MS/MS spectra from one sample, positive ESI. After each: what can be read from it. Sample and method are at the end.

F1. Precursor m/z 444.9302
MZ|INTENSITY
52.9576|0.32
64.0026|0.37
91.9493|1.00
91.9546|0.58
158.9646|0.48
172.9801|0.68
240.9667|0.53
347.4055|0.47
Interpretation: Reads as inorganic or metal-containing ion. Eluted at 1648 s. CE 27.5.

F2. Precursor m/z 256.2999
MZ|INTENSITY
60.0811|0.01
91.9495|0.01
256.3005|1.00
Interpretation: Likely Trimethyltetradecylammonium, CCCCCCCCCCCCCC[N+](C)(C)C or a close isomer (C17H38N, [M]+). Likely class: Organonitrogen compounds. Eluted at 1668 s. CE 27.5.
Chance of each structure for C17H38N [M]+: Trimethyltetradecylammonium, CCCCCCCCCCCCCC[N+](C)(C)C (46%) | something else (54%)
Annotated peaks: m/z 60.0811 C3H10N+ | m/z 256.3005 C17H38N+ (precursor)

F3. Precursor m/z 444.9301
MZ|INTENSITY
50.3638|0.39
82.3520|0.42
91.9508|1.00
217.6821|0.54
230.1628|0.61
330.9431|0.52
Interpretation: Reads as inorganic or metal-containing ion. A better scan would help confirm this. Eluted at 1670 s. CE 27.5.

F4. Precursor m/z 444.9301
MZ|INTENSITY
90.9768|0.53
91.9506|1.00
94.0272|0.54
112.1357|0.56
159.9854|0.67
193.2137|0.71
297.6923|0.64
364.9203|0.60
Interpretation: Reads as inorganic or metal-containing ion. Eluted at 1693 s. CE 27.5.

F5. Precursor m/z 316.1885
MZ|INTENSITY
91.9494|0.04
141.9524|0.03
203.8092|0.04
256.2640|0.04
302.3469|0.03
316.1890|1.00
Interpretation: Tentative composition C17H27NNaO3+. A better scan would help confirm this. Eluted at 1698 s. CE 27.5.

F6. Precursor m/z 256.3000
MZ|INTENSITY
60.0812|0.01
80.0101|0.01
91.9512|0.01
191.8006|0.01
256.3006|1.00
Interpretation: Tentative composition C17H38N+. Eluted at 1705 s. CE 27.5.

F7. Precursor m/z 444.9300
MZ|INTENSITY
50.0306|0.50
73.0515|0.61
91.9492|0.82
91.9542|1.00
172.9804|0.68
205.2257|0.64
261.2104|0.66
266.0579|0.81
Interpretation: Reads as inorganic or metal-containing ion. A better scan would help confirm this. Eluted at 1716 s. CE 27.5.

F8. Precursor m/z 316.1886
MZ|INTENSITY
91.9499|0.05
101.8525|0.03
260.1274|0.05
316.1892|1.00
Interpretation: Tentative composition C17H27NNaO3+. A better scan would help confirm this. Eluted at 1720 s. CE 27.5.

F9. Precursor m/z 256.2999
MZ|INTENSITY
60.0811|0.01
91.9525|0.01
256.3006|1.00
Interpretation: Likely Trimethyltetradecylammonium, CCCCCCCCCCCCCC[N+](C)(C)C or a close isomer (C17H38N, [M]+). Likely class: Organonitrogen compounds. Eluted at 1734 s. CE 27.5.
Chance of each structure for C17H38N [M]+: Trimethyltetradecylammonium, CCCCCCCCCCCCCC[N+](C)(C)C (46%) | something else (54%)
Annotated peaks: m/z 60.0811 C3H10N+ | m/z 256.3006 C17H38N+ (precursor)

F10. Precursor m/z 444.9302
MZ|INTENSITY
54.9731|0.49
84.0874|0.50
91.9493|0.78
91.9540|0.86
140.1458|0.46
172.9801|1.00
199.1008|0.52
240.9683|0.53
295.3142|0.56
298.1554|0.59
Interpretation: Reads as inorganic or metal-containing ion. A better scan would help confirm this. Eluted at 1739 s. CE 27.5.

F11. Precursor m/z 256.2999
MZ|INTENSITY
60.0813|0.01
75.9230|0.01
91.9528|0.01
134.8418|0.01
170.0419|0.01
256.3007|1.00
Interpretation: Composition C17H38N+; not identified further. Eluted at 1756 s. CE 27.5.

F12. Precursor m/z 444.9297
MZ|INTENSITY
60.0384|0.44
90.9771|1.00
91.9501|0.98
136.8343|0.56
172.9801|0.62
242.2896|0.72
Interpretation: Reads as inorganic or metal-containing ion. Eluted at 1763 s. CE 27.5.

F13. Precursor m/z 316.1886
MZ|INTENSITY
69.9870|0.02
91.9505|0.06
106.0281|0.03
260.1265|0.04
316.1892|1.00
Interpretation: Tentative composition C17H27NNaO3+. A better scan would help confirm this. Eluted at 1764 s. CE 27.5.

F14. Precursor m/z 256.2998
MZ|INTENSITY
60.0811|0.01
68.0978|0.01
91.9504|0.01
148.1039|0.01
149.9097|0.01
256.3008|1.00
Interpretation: Composition C17H38N+; not identified further. Eluted at 1779 s. CE 27.5.

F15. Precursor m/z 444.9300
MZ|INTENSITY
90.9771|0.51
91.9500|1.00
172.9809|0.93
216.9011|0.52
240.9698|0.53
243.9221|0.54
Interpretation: Reads as inorganic or metal-containing ion. Eluted at 1785 s. CE 27.5.

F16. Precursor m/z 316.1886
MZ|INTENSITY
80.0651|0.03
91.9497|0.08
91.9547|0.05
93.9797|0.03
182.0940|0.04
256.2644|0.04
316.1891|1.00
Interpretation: Tentative composition C17H27NNaO3+. A better scan would help confirm this. Eluted at 1786 s. CE 27.5.

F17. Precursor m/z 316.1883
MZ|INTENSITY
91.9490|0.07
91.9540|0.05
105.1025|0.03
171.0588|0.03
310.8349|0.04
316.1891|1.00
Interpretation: Tentative composition C17H27NNaO3+. A better scan would help confirm this. Eluted at 1808 s. CE 27.5.

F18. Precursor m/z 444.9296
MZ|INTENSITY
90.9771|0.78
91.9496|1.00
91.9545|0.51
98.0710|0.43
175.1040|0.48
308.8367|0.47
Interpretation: Reads as inorganic or metal-containing ion. Eluted at 1816 s. CE 27.5.

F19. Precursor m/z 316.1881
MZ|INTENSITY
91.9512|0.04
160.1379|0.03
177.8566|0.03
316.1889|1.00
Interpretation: Tentative composition C17H27NNaO3+. A better scan would help confirm this. Eluted at 1830 s. CE 27.5.

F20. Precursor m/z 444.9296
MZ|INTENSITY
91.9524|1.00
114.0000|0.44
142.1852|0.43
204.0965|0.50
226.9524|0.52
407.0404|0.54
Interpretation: Reads as inorganic or metal-containing ion. A better scan would help confirm this. Eluted at 1850 s. CE 27.5.

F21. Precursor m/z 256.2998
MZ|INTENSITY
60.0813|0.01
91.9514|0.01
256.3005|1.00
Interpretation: Likely Trimethyltetradecylammonium, CCCCCCCCCCCCCC[N+](C)(C)C or a close isomer (C17H38N, [M]+). Likely class: Organonitrogen compounds. Eluted at 1859 s. CE 27.5.
Chance of each structure for C17H38N [M]+: Trimethyltetradecylammonium, CCCCCCCCCCCCCC[N+](C)(C)C (46%) | something else (54%)
Annotated peaks: m/z 60.0813 C3H10N+ | m/z 256.3005 C17H38N+ (precursor)

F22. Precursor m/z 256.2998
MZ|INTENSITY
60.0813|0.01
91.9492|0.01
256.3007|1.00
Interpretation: Likely Trimethyltetradecylammonium, CCCCCCCCCCCCCC[N+](C)(C)C or a close isomer (C17H38N, [M]+). Likely class: Organonitrogen compounds. Eluted at 1881 s. CE 27.5.
Chance of each structure for C17H38N [M]+: Trimethyltetradecylammonium, CCCCCCCCCCCCCC[N+](C)(C)C (46%) | something else (54%)
Annotated peaks: m/z 60.0813 C3H10N+ | m/z 256.3007 C17H38N+ (precursor)

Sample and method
Acquired on: Thermo Q Exactive Orbitrap
Run type: blank
Data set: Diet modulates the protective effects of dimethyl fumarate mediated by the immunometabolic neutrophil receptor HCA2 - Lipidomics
